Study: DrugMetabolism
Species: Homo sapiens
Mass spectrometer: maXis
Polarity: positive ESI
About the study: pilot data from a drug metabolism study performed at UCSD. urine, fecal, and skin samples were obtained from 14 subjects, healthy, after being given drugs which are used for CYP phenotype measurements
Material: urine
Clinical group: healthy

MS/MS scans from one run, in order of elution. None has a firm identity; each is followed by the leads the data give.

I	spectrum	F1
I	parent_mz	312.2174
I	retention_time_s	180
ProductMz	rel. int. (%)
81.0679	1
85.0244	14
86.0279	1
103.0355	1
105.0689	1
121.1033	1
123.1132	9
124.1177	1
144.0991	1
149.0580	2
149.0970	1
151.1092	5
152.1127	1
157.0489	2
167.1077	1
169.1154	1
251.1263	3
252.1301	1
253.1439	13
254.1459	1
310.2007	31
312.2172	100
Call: Tentative composition C17H30NO4+.

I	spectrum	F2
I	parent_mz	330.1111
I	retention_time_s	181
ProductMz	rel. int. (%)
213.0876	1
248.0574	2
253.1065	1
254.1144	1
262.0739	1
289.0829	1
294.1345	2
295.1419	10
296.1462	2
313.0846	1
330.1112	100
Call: Tentative composition C16H17ClN5O+. (p = 0.63).
Annotated peaks: m/z 330.1112 precursor | m/z 313.0846 C16H14ClN4O+ | m/z 294.1345 C16H16N5O+ | m/z 289.0829 C14H14ClN4O+ | m/z 262.0739 C13H13ClN3O+ | m/z 253.1065 C14H13N4O+ | m/z 248.0574 C12H11ClN3O+

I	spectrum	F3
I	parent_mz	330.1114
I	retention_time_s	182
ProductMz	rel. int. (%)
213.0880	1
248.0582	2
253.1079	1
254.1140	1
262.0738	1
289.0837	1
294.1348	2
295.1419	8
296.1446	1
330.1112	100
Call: Tentative composition C16H17ClN5O+. (p = 0.63).
Annotated peaks: m/z 330.1112 precursor | m/z 294.1348 C16H16N5O+ | m/z 289.0837 C14H14ClN4O+ | m/z 262.0738 C13H13ClN3O+ | m/z 253.1079 C14H13N4O+ | m/z 248.0582 C12H11ClN3O+

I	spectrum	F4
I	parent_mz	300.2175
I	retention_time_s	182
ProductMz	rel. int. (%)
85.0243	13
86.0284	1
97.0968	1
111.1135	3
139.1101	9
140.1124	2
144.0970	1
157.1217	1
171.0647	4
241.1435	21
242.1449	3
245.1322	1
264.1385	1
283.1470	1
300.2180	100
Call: Tentative composition C16H30NO4+. Likely class: Fatty Acyls. A better scan would help confirm this. (p = 0.79).
Annotated peaks: m/z 300.2180 precursor | m/z 241.1435 C13H21O4+ | m/z 171.0647 C8H11O4+ | m/z 157.1217 C9H17O2+ | m/z 139.1101 C9H15O+

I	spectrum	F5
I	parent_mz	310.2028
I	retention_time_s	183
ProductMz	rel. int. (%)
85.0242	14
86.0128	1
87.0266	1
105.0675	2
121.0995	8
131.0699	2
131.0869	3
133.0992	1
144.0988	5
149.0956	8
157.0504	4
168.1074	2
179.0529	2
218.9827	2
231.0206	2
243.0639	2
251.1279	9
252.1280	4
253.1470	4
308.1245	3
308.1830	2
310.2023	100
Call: Tentative composition C17H28NO4+.

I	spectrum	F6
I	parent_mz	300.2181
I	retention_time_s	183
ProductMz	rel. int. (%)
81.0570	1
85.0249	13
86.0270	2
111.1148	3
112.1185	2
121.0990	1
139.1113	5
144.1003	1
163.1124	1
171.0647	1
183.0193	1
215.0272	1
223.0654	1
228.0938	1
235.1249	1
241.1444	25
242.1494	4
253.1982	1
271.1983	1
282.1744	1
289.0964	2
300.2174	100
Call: The ion is C16H30NO4+.

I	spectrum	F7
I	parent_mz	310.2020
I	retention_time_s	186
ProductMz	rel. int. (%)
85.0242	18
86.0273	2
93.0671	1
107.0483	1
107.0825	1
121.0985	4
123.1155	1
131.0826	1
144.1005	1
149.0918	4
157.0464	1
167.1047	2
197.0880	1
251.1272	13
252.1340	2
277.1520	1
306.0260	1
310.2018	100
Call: Tentative composition C17H28NO4+. A better scan would help confirm this.

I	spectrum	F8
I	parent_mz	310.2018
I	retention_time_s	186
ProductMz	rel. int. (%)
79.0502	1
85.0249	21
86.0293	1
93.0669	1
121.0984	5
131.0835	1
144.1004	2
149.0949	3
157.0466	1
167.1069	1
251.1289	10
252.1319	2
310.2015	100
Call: Tentative composition C17H28NO4+. A better scan would help confirm this.

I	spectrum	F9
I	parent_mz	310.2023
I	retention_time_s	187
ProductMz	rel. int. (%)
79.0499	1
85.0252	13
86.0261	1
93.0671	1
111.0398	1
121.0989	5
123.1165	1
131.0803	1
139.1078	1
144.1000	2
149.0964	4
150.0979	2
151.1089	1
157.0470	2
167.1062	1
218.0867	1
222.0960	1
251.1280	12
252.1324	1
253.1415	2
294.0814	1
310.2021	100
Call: The ion is C17H28NO4+. Likely class: Fatty Acyls. (p = 0.95).
Annotated peaks: m/z 310.2021 precursor | m/z 253.1415 C14H21O4+ | m/z 251.1280 C14H19O4+ | m/z 167.1062 C10H15O2+ | m/z 157.0470 C7H9O4+ | m/z 151.1089 C10H15O+ | m/z 149.0964 C10H13O+ | m/z 144.1000 C7H14NO2+ | m/z 123.1165 C9H15+ | m/z 121.0989 C9H13+

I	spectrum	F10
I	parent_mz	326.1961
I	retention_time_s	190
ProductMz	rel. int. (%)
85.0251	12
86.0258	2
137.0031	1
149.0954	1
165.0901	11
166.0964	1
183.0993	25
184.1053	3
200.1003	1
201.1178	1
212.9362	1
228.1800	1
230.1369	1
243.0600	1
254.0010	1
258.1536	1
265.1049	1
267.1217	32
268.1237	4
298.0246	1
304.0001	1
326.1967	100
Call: Tentative composition C17H28NO5+. The call may need more than this one scan. (p = 0.60).
Annotated peaks: m/z 326.1967 precursor | m/z 267.1217 C14H19O5+ | m/z 183.0993 C10H15O3+ | m/z 165.0901 C10H13O2+

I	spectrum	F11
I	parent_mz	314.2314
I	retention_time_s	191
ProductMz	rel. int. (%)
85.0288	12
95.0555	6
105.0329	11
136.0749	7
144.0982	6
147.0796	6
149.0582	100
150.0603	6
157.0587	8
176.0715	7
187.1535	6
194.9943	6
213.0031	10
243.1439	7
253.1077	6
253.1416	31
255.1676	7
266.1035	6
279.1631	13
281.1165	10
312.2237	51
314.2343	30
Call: The ion is C17H32NO4+. A better scan would help confirm this. (p = 0.94).
Annotated peaks: m/z 149.0582 C9H9O2+ | m/z 147.0796 C10H11O+ | m/z 136.0749 C8H10NO+ | m/z 105.0329 C7H5O+ | m/z 85.0288 C4H5O2+

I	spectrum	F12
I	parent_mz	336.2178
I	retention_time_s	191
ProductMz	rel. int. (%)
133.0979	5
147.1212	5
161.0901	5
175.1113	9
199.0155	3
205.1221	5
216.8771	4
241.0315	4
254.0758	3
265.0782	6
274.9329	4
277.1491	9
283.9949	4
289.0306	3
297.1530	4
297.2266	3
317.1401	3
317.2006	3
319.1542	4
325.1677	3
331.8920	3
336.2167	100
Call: The ion is C19H30NO4+. A better scan would help confirm this.

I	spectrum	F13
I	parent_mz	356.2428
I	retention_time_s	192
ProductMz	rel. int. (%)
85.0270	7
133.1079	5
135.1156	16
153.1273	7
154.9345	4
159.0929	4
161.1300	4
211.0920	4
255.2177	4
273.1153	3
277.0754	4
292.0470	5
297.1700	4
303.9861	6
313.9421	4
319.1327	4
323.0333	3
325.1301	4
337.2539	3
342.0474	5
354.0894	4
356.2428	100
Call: Tentative composition C19H34NO5+. A better scan would help confirm this.

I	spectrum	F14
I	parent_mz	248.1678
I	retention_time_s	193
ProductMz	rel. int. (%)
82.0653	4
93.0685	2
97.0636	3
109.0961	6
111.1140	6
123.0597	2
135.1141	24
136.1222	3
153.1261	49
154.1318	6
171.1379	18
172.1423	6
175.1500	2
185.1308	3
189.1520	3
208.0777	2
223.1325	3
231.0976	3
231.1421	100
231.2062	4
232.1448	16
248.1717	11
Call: Tentative composition C12H26NO2S+. Another ion of the same compound would help confirm this.

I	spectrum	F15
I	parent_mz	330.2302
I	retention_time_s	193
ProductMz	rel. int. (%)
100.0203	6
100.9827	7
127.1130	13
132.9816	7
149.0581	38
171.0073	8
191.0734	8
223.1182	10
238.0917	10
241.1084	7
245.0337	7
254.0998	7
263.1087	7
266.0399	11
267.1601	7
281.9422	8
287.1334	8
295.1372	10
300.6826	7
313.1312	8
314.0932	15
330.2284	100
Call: Tentative composition C17H32NO5+. A better scan would help confirm this.

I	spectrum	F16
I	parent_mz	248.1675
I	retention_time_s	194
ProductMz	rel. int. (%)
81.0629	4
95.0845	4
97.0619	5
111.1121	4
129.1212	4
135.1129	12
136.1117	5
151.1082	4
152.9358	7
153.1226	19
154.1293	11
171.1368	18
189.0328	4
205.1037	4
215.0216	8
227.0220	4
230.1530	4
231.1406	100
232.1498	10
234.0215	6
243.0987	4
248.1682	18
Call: Tentative composition C12H26NO2S+. Another ion of the same compound would help confirm this. (p = 0.73).
Annotated peaks: m/z 248.1682 precursor | m/z 231.1406 C12H23O2S+ | m/z 171.1368 C10H19O2+ | m/z 95.0845 C7H11+

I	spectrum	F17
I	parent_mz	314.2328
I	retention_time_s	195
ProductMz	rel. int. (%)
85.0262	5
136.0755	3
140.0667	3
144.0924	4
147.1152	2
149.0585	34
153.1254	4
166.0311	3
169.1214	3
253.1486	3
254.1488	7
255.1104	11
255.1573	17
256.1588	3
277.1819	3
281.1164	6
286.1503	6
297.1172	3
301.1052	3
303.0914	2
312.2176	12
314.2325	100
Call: The ion is C17H32NO4+. Likely class: Fatty Acyls. A better scan would help confirm this. (p = 0.98).
Annotated peaks: m/z 314.2325 precursor | m/z 255.1573 C14H23O4+ | m/z 169.1214 C10H17O2+ | m/z 153.1254 C10H17O+ | m/z 149.0585 C9H9O2+ | m/z 147.1152 C11H15+ | m/z 136.0755 C8H10NO+ | m/z 85.0262 C4H5O2+

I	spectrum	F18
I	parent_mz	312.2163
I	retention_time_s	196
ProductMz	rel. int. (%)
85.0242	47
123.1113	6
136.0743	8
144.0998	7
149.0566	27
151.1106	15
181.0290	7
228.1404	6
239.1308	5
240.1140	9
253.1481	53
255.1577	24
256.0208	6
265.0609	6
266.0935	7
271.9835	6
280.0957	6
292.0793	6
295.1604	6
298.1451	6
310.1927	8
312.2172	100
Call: Tentative composition C17H30NO4+. A better scan would help confirm this.

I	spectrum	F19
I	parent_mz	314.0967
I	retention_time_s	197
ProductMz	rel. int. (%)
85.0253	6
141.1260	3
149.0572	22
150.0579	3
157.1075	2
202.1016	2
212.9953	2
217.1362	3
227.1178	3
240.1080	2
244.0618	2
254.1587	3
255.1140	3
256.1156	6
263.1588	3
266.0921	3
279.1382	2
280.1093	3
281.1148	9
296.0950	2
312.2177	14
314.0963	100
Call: Precursor loses H2S to 280.1093, CH4S to 266.0921. No formula scored well. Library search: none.

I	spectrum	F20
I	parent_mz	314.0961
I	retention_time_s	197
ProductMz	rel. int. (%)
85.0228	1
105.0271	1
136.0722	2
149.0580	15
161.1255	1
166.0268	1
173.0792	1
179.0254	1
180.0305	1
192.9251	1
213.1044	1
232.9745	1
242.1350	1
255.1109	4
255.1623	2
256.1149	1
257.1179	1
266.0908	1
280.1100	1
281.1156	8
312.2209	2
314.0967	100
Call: Formula candidates: C15H21ClNO2S+ 0.10. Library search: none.

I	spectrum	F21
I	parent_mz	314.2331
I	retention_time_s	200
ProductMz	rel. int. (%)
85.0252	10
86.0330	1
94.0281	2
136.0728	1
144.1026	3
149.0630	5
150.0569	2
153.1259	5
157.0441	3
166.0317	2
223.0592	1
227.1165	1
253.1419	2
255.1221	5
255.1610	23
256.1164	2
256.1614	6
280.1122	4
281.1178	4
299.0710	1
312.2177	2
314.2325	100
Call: The ion is C17H32NO4+.

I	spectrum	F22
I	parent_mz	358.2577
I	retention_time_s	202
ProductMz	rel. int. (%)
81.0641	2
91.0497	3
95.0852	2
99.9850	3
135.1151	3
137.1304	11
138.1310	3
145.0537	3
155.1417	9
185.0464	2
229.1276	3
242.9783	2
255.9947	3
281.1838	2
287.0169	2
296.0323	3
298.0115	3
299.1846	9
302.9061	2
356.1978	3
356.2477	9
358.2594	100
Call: Tentative composition C19H36NO5+. A better scan would help confirm this.
